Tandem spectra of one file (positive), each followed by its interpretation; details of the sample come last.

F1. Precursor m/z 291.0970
mz 118.066 intens 11 "C8H8N+ (C6H7NO5 lost)"
mz 130.065 intens 82 "C9H8N+ (C5H7NO5 lost)"
mz 132.080 intens 31 "C9H10N+ (C5H5NO5 lost)"
mz 144.081 intens 11 "C10H10N+ (C4H5NO5 lost)"
mz 146.060 intens 33 "C9H8NO+ (C5H7NO4 lost)"
mz 156.081 intens 10
mz 157.075 intens 15 "C10H9N2+ (C4H6O5 lost)"
mz 158.084 intens 11 "C10H10N2+•"
mz 159.092 intens 100 "C10H11N2+ (C4H4O5 lost)"
mz 160.076 intens 10
mz 160.094 intens 10
mz 170.060 intens 48 "C11H8NO+ (C3H7NO4 lost)"
mz 183.093 intens 10
mz 184.078 intens 15
mz 185.072 intens 65
mz 188.070 intens 38 "C11H10NO2+ (C3H5NO3 lost)"
mz 227.081 intens 24 "C13H11N2O2+ (CH2O2 + H2O lost)"
mz 245.093 intens 10
-> Tentatively Malonyltryptophan, O=C(O)CC(=O)NC(Cc1c[nH]c2ccccc12)C(=O)O (C14H14N2O5, [M+H]+). Class: Carboxylic acids and derivatives. It comes off at 213 s.
Ranked candidates for C14H14N2O5 [M+H]+: Malonyltryptophan, O=C(O)CC(=O)NC(Cc1c[nH]c2ccccc12)C(=O)O: 0.67 | something else: 0.33

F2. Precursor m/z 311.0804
mz 92.050 intens 20 "C6H6N+"
mz 108.045 intens 34 "C6H6NO+"
mz 109.048 intens 2
mz 120.056 intens 2
mz 125.057 intens 3
mz 127.051 intens 4 "C5H7N2O2+ (C7H8N2O2S lost)"
mz 141.053 intens 4
mz 154.061 intens 12 "C6H8N3O2+ (C6H7NO2S lost)"
mz 155.069 intens 7 "C8H11O3+ (C4H4N4OS lost)"
mz 156.011 intens 38 "C6H6NO2S+ (C6H9N3O2 lost)"
mz 156.077 intens 100 "C6H10N3O2+ (C6H5NO2S lost)"
mz 157.015 intens 3
mz 157.079 intens 8
mz 173.058 intens 7
mz 218.024 intens 11 "C6H8N3O4S+ (C6H7N lost)"
mz 230.078 intens 6
mz 245.103 intens 12 "C12H13N4O2+ (H2O2S lost)"
mz 311.082 intens 20 "C12H15N4O4S+ (precursor)"
-> [M+H]+ of C12H14N4O4S, probably Sulfadimethoxine, COc1cc(NS(=O)(=O)c2ccc(N)cc2)nc(OC)n1. Class: Benzene and substituted derivatives. It comes off at 260 s.
Ranked candidates for C12H14N4O4S [M+H]+: Sulfadimethoxine, COc1cc(NS(=O)(=O)c2ccc(N)cc2)nc(OC)n1: 0.79 | sulphamoprine, COc1cc(OC)nc(NS(=O)(=O)c2ccc(N)cc2)n1: 0.09 | Sulfadoxine, COc1ncnc(NS(=O)(=O)c2ccc(N)cc2)c1OC: 0.05 | something else: 0.07

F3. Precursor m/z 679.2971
mz 166.085 intens 42 "C9H12NO2+"
mz 204.065 intens 26 "C11H10NO3+"
mz 299.139 intens 17 "C17H19N2O3+"
mz 325.118 intens 47 "C18H17N2O4+"
mz 337.119 intens 100 "C19H17N2O4+"
mz 338.123 intens 23
mz 462.201 intens 23 "C26H28N3O5+"
mz 464.221 intens 60
mz 465.221 intens 21 "C23H33N2O8+"
mz 474.167 intens 18
mz 490.197 intens 96 "C27H28N3O6+ (C8H15NO4 lost)"
mz 491.201 intens 34
mz 522.223 intens 54 "C28H32N3O7+ (C7H11NO3 lost)"
mz 523.228 intens 28 "C25H35N2O10+ (C10H8N2 lost)"
mz 627.248 intens 17
mz 647.270 intens 29 "C34H39N4O9+ (CH4O lost)"
mz 648.273 intens 17
mz 679.298 intens 17 "C35H43N4O10+ (precursor)"
-> Tentatively Hv-NCC-1, COC(=O)C1C(=O)c2c([nH]c(Cc3[nH]c(C=O)c(C)c3CCO)c2C)C1c1[nH]c(CC2NC(=O)C(C(O)CO)=C2C)c(C)c1CCC(=O)O (C35H42N4O10, [M+H]+). Class: Tetrapyrroles and derivatives. It comes off at 262 s.
Ranked candidates for C35H42N4O10 [M+H]+: Hv-NCC-1, COC(=O)C1C(=O)c2c([nH]c(Cc3[nH]c(C=O)c(C)c3CCO)c2C)C1c1[nH]c(CC2NC(=O)C(C(O)CO)=C2C)c(C)c1CCC(=O)O: 0.67 | something else: 0.33

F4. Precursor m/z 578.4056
mz 114.092 intens 1 "C6H12NO+"
mz 126.127 intens 1 "C8H16N+"
mz 145.101 intens 1 "C11H13+"
mz 147.116 intens 1 "C11H15+"
mz 159.116 intens 1 "C12H15+"
mz 161.132 intens 3 "C12H17+"
mz 173.132 intens 1 "C13H17+"
mz 255.210 intens 11 "C19H27+"
mz 256.213 intens 2
mz 273.221 intens 2 "C19H29O+"
mz 398.344 intens 1
mz 435.274 intens 3 "C25H39O6+ (C8H17NO lost)"
mz 436.278 intens 1
mz 560.395 intens 7 "C33H54NO6+ (H2O lost)"
mz 561.395 intens 3
mz 578.405 intens 100 "C33H56NO7+ (precursor)"
-> [M+H]+ of C33H55NO7; probably CC1CCC2(NC1)OC1CC3C4CCC5CC(OC6OC(CO)C(O)C(O)C6O)CCC5(C)C4CCC3(C)C1C2C or a near isomer. Class: Steroids and steroid derivatives. It comes off at 272 s.
Ranked candidates for C33H55NO7 [M+H]+: CC1CCC2(NC1)OC1CC3C4CCC5CC(OC6OC(CO)C(O)C(O)C6O)CCC5(C)C4CCC3(C)C1C2C: 0.71 | something else: 0.29

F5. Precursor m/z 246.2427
mz 70.067 intens 2
mz 88.076 intens 11
mz 102.092 intens 4
mz 106.088 intens 12
mz 202.217 intens 5
mz 228.232 intens 22 "C14H30NO+ (H2O lost)"
mz 229.234 intens 2
mz 246.242 intens 100 "C14H32NO2+ (precursor)"
-> Ion formula C14H32NO2+; adduct and structure open. This scan alone may not settle the call. It comes off at 302 s.

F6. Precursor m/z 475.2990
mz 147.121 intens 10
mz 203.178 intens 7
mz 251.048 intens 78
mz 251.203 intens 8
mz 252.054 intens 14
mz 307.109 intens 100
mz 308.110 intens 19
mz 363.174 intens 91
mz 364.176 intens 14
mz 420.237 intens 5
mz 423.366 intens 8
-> Ion C28H44O4P+, likely [M+H]+ of C28H43O4P; structure open. It comes off at 494 s.

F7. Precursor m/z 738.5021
mz 120.966 intens 12
mz 121.101 intens 7 "C9H13+"
mz 135.115 intens 8
mz 164.009 intens 25
mz 261.222 intens 9 "C18H29O+"
mz 306.277 intens 20 "C20H36NO+"
mz 311.256 intens 9 "C19H35O3+"
mz 335.257 intens 9 "C21H35O3+"
mz 571.474 intens 100 "C40H61NO+•"
mz 572.471 intens 7
mz 575.505 intens 19
mz 576.506 intens 7
mz 597.486 intens 16 "C39H65O4+ (C2H8NO4P lost)"
mz 598.492 intens 12 "C35H69NO4P+ (C6H4O4 lost)"
mz 599.498 intens 6
mz 695.463 intens 14 "C39H68O8P+ (C2H5N lost)"
mz 696.464 intens 8
mz 738.504 intens 22 "C41H73NO8P+ (precursor)"
-> Ion C41H73NO8P+, likely [M+H]+ of C41H72NO8P; structure open. It comes off at 573 s.

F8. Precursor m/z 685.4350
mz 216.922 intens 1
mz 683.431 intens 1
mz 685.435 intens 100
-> Ion formula C42H63NaO4P+; adduct and structure open. Another ion of the same compound would help confirm this. It comes off at 706 s.

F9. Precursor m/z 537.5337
mz 254.253 intens 2
mz 281.295 intens 16 "C18H37N2+"
mz 282.209 intens 2
mz 282.280 intens 100 "C18H36NO+"
mz 283.282 intens 23
mz 299.305 intens 24 "C18H39N2O+"
mz 300.307 intens 6
mz 381.800 intens 3
mz 426.801 intens 3
mz 537.532 intens 5 "C34H69N2O2+ (precursor)"
-> [M+H]+ of C34H68N2O2; a weak lead is N-[2-(hexadecanoylamino)ethyl]hexadecanamide, CCCCCCCCCCCCCCCC(=O)NCCNC(=O)CCCCCCCCCCCCCCC or something close to it. Class: Fatty Acyls. It comes off at 716 s.
Ranked candidates for C34H68N2O2 [M+H]+: N-[2-(hexadecanoylamino)ethyl]hexadecanamide, CCCCCCCCCCCCCCCC(=O)NCCNC(=O)CCCCCCCCCCCCCCC: 0.68 | something else: 0.32

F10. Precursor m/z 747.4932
mz 95.086 intens 4
mz 148.997 intens 100 "C2H7NaO4P+"
mz 167.009 intens 4
mz 263.237 intens 4 "C18H31O+"
mz 467.252 intens 14 "C23H41NaO6P+"
mz 468.264 intens 4
mz 485.268 intens 4
mz 599.506 intens 26
mz 600.507 intens 11
mz 601.506 intens 3
mz 619.478 intens 3
mz 621.487 intens 60
mz 622.486 intens 31
mz 623.496 intens 5
mz 639.492 intens 3
mz 744.471 intens 5
mz 745.471 intens 6
mz 747.493 intens 84 "C41H73NaO8P+ (precursor)"
-> [M+Na]+ of C41H73O8P; a weak lead is CCCCCC=CCC=CCCCCCCCC(=O)OCC(COP(=O)(O)OCC)OC(=O)CCCCCCCC=CCC=CCCCCC or something close to it. Class: Glycerophospholipids. It comes off at 742 s.
Ranked candidates for C41H73O8P [M+Na]+: CCCCCC=CCC=CCCCCCCCC(=O)OCC(COP(=O)(O)OCC)OC(=O)CCCCCCCC=CCC=CCCCCC: 0.52 | CCCC=CCC=CCCCCCCCC(=O)OCC(COP(=O)(O)OCC)OC(=O)CCCCCCCCCC=CCC=CCCCCC: 0.07 | CCCCC=CCC=CCCCCCCCC(=O)OCC(COP(=O)(O)OCC)OC(=O)CCCCCCCC=CCC=CCCCCCC: 0.03 | something else: 0.38

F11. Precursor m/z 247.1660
mz 83.060 intens 3
mz 107.059 intens 5 "C6H7N2+ (C6H12N4 lost)"
mz 124.087 intens 100 "C6H10N3+ (C6H9N3 lost)"
mz 125.090 intens 5
mz 148.086 intens 24 "C8H10N3+ (C4H9N3 lost)"
mz 149.089 intens 2
mz 165.115 intens 10
mz 189.114 intens 3
-> Tentative composition C12H19N6+. It comes off at 788 s.

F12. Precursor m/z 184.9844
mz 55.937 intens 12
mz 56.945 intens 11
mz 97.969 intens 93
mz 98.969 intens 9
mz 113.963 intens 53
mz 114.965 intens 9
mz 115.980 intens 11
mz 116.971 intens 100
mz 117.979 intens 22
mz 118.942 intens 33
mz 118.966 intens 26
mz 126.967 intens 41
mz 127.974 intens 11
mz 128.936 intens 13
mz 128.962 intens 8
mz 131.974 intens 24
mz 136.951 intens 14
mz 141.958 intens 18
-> Reads as inorganic or metal-containing ion. It comes off at 795 s.

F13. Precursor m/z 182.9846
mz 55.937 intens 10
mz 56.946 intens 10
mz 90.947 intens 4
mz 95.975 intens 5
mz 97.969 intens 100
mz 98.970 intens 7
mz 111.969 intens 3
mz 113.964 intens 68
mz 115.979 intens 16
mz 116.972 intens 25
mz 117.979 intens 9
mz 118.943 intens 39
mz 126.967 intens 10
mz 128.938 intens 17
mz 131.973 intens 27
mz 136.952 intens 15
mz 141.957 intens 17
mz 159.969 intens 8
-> Reads as inorganic or metal-containing ion. It comes off at 799 s.

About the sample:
Source given for the study: food metagenome
MS platform: maXis
Method: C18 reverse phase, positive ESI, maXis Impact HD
Material: food
Extract: ethanol-water
Data set: GFOP - Food - Plate1-26;28
Tags: Food, Global FoodOmics, GFOP, Beverage
